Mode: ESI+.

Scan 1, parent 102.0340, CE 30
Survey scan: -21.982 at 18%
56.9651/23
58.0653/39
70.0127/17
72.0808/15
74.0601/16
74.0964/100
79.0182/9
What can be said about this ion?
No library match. No confident formula. Eluted at 11.2 min.

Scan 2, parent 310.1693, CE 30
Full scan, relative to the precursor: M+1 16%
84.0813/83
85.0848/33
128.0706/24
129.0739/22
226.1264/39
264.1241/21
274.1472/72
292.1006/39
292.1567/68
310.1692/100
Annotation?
The ion is C12H25N2O7+. The selected precursor is its M+1 isotope peak. Eluted at 11.8 min.

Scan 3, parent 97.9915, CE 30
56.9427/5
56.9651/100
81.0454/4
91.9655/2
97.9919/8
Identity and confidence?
Reads as inorganic or metal-containing ion. Estimated probability 0.65. Eluted at 11.2 min.

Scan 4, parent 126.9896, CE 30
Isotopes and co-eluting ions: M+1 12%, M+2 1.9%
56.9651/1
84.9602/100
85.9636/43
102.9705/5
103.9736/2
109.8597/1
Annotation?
Reads as inorganic or metal-containing ion. Estimated probability 0.80. Eluted at 11.3 min.

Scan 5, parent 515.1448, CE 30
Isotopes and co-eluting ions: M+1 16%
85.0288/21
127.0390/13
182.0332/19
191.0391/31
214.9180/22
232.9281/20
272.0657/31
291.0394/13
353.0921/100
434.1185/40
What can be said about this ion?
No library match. No confident formula. Losses from the precursor: C6H10O5 to 353.0921, C12H20O10 to 191.0391. Small ions: 127.0390 C6H7O3+, 85.0288 C4H5O2+. Eluted at 11.2 min.

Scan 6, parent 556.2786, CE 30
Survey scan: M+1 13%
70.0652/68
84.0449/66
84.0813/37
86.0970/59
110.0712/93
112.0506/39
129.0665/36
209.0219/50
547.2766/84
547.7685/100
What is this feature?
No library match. No confident formula. Small ions: 112.0506 C4H6N3O+, 110.0712 C5H8N3+, 86.0970 C5H12N+, 84.0813 C5H10N+, 84.0449 C4H6NO+, 70.0652 C4H8N+. Commonly read as 110.0712 (histidine immonium), 86.0970 (leucine or isoleucine immonium), 84.0813 (lysine or pipecolate immonium), though other structures fit. Eluted at 11.4 min.

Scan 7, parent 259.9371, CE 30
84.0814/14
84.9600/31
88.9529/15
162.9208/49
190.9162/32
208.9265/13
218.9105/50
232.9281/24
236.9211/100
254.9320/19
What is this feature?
Reads as inorganic or metal-containing ion. Estimated probability 0.80. Eluted at 11.2 min.

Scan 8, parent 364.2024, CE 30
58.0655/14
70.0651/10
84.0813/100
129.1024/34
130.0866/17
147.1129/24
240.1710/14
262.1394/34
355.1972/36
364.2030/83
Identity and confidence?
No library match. No confident formula. Small ions: 147.1129 C6H15N2O2+, 130.0866 C6H12NO2+, 129.1024 C6H13N2O+, 84.0813 C5H10N+, 70.0651 C4H8N+, 58.0655 C3H8N+. Commonly read as 84.0813 (lysine or pipecolate immonium), though other structures fit. Eluted at 10.7 min.

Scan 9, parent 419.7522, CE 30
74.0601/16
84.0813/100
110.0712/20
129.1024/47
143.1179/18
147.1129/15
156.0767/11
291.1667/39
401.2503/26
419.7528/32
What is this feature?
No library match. No confident formula. Small ions: 156.0767 C6H10N3O2+, 147.1129 C6H15N2O2+, 143.1179 C7H15N2O+, 129.1024 C6H13N2O+, 110.0712 C5H8N3+, 84.0813 C5H10N+, 74.0601 C3H8NO+. Commonly read as 110.0712 (histidine immonium), 84.0813 (lysine or pipecolate immonium), though other structures fit. The spectrum may be mixed. Eluted at 11.6 min.

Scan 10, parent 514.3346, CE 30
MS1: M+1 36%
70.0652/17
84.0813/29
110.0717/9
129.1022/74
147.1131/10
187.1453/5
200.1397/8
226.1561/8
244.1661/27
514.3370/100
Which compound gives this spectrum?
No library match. No confident formula. Small ions: 147.1131 C6H15N2O2+, 129.1022 C6H13N2O+, 110.0717 C5H8N3+, 70.0652 C4H8N+. Commonly read as 70.0652 (proline immonium), though other structures fit. Eluted at 11.0 min.

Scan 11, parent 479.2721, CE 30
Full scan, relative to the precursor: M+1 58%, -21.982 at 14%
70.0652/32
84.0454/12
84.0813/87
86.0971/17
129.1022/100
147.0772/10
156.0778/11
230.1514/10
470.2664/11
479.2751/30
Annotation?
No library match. No confident formula. Small ions: 129.1022 C6H13N2O+, 84.0813 C5H10N+, 70.0652 C4H8N+. Commonly read as 84.0813 (lysine or pipecolate immonium), 70.0652 (proline immonium), though other structures fit. Eluted at 10.9 min.

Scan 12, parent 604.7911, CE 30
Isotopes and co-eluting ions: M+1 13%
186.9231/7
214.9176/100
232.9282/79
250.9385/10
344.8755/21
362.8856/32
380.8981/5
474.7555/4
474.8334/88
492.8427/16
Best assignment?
Reads as inorganic or metal-containing ion. Estimated probability 0.80. Eluted at 11.2 min.

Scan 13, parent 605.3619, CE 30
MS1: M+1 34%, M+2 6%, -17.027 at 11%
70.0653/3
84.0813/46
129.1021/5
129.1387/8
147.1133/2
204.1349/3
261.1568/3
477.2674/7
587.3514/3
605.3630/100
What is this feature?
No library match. No confident formula. Small ions: 129.1387 C7H17N2+, 129.1021 C6H13N2O+, 84.0813 C5H10N+, 70.0653 C4H8N+. Commonly read as 84.0813 (lysine or pipecolate immonium), though other structures fit. Eluted at 11.1 min.

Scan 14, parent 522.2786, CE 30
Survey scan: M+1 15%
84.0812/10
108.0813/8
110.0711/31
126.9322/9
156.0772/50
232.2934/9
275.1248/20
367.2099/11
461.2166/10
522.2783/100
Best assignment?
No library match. Formula candidates: C24H41N3NaO8+, score 0.34. Small ions: 156.0772 C6H10N3O2+, 110.0711 C5H8N3+, 108.0813 C7H10N+, 84.0812 C5H10N+. Commonly read as 110.0711 (histidine immonium), 84.0812 (lysine or pipecolate immonium), though other structures fit. Eluted at 12.3 min.

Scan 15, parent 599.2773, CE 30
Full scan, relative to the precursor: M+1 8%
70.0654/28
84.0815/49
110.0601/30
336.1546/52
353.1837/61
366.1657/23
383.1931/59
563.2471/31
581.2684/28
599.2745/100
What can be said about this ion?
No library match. No confident formula. Losses from the precursor: H2O to 581.2684. Small ions: 110.0601 C6H8NO+, 70.0654 C4H8N+. Commonly read as 70.0654 (proline immonium), though other structures fit. Eluted at 11.7 min.

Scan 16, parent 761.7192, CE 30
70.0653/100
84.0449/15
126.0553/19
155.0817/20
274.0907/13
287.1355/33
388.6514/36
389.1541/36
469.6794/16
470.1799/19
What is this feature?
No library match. No confident formula. Small ions: 155.0817 C7H11N2O2+, 126.0553 C6H8NO2+, 84.0449 C4H6NO+, 70.0653 C4H8N+. Commonly read as 70.0653 (proline immonium), though other structures fit. The spectrum may be mixed. Eluted at 11.5 min.

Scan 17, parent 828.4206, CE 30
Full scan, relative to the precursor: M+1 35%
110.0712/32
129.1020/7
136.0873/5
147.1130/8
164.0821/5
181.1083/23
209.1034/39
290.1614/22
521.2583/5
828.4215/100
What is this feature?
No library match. No confident formula. Small ions: 147.1130 C6H15N2O2+, 136.0873 C7H10N3+, 129.1020 C6H13N2O+, 110.0712 C5H8N3+. Commonly read as 110.0712 (histidine immonium), though other structures fit. Eluted at 10.9 min.

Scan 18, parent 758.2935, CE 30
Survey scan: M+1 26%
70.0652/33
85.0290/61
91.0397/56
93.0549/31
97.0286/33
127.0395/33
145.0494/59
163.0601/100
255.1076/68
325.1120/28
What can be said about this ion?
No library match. No confident formula. Small ions: 163.0601 C6H11O5+, 145.0494 C6H9O4+, 127.0395 C6H7O3+, 97.0286 C5H5O2+, 93.0549 C3H9O3+, 70.0652 C4H8N+. Commonly read as 163.0601 (hexose oxonium), 70.0652 (proline immonium), though other structures fit. Eluted at 11.6 min.

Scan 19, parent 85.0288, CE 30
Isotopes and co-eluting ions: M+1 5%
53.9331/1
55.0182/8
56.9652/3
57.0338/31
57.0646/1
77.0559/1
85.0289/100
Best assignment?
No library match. No confident formula. Losses from the precursor: CO to 57.0338, CH2O to 55.0182. Small ions: 57.0338 C3H5O+, 55.0182 C3H3O+. Eluted at 10.8 min.

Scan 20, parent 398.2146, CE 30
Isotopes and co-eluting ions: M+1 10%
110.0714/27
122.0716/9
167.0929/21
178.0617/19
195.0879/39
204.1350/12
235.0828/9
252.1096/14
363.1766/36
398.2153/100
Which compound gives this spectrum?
C16H28N7O5+; most likely C16H27N7O5 as [M+H]+. No structure assigned. Class: Polypeptides. Estimated probability 0.88. Eluted at 11.3 min.
Peak assignments: 110.0714 C5H8N3+ | 122.0716 C6H8N3+ | 167.0929 C7H11N4O+ | 178.0617 C8H8N3O2+ | 195.0879 C8H11N4O2+ | 204.1350 C8H18N3O3+ | 235.0828 C10H11N4O3+ | 252.1096 C10H14N5O3+ | 398.2153 C16H28N7O5+ (precursor)

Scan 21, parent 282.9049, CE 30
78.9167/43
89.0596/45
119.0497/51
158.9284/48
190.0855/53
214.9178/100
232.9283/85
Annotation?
Reads as inorganic or metal-containing ion. Estimated probability 0.65. Eluted at 11.3 min.

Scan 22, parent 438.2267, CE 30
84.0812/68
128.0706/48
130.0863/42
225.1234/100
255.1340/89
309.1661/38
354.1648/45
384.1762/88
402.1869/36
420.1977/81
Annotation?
C17H33N4O9+; most likely C17H32N4O9 as [M+H]+. No structure assigned. Class: Carboxylic acids and derivatives. The selected precursor is its M+1 isotope peak. Estimated probability 0.91. The spectrum may be mixed. Eluted at 11.0 min.

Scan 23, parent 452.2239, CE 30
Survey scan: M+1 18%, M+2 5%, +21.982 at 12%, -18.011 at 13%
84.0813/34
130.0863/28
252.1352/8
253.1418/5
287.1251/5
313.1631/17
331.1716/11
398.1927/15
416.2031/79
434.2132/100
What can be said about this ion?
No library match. Formula candidates: C18H34N3O10+, score 0.70. Top candidate: [M+H]+ of C18H33N3O10. If C18H34N3O10+: peaks explained: 434.2132 C18H32N3O9+, 416.2031 C18H30N3O8+, 398.1927 C18H28N3O7+, 331.1716 C11H27N2O9+, 130.0863 C6H12NO2+, 84.0813 C5H10N+. Losses from the precursor: H2O to 434.2132, 2 H2O to 416.2031, 3 H2O to 398.1927. Eluted at 11.1 min.

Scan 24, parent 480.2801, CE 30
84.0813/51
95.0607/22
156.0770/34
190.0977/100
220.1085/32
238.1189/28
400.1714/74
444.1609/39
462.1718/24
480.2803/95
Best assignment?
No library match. No confident formula. Small ions: 156.0770 C6H10N3O2+, 95.0607 C5H7N2+, 84.0813 C5H10N+. Commonly read as 84.0813 (lysine or pipecolate immonium), though other structures fit. The spectrum may be mixed. Eluted at 10.9 min.

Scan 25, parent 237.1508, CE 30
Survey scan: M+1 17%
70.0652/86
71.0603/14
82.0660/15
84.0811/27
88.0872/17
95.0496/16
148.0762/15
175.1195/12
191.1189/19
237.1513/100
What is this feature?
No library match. No confident formula. Small ions: 95.0496 C6H7O+, 88.0872 C3H10N3+. Eluted at 10.7 min.

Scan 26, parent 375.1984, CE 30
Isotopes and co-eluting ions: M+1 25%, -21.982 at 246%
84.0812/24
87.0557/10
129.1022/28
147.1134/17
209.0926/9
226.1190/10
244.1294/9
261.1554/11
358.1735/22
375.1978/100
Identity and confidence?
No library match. No confident formula. Small ions: 147.1134 C6H15N2O2+, 129.1022 C6H13N2O+, 87.0557 C3H7N2O+, 84.0812 C5H10N+. Commonly read as 84.0812 (lysine or pipecolate immonium), though other structures fit. Eluted at 10.6 min.

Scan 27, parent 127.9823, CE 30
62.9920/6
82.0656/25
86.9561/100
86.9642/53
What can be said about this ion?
Reads as inorganic or metal-containing ion. Estimated probability 0.80. The spectrum may be mixed. Eluted at 11.3 min.

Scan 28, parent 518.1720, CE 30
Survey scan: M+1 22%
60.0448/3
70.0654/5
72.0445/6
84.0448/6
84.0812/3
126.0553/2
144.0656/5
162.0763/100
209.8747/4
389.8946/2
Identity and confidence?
Tentative composition C18H32NO16+. Class: Organooxygen compounds. Estimated probability 0.85. Eluted at 11.7 min.
Peak assignments: 70.0654 C4H8N+ | 72.0445 C3H6NO+ | 84.0448 C4H6NO+ | 144.0656 C6H10NO3+ | 162.0763 C6H12NO4+

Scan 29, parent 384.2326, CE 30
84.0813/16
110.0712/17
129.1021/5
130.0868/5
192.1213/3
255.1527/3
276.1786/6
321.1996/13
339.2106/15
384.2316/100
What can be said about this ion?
C18H31N4O5+; most likely C18H30N4O5 as [M+H]+. No structure assigned. The selected precursor is its M+1 isotope peak. Estimated probability 0.83. Eluted at 10.7 min.

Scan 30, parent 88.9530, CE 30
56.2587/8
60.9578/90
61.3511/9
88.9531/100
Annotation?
Reads as inorganic or metal-containing ion. This scan alone may not settle the call. Estimated probability 0.78. Eluted at 11.3 min.

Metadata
Instrument: Thermo Q Exactive HF hybrid Orbitrap
Preparation in this study: Intestinal content lysed in acetonitrile/methanol/ammonium bicarbonate, protein precipitated with methanol, MTBE liquid-liquid extraction, hydrophilic phase analysed by HILIC ( XBridge BEH Amide) on Q Exactive HF, positive mode.
Run type: pooled QC
This injection: material: Feces; chromatography: HILIC; XBridge BEH Amide (100 x 2.1mm,2.5um)
Title: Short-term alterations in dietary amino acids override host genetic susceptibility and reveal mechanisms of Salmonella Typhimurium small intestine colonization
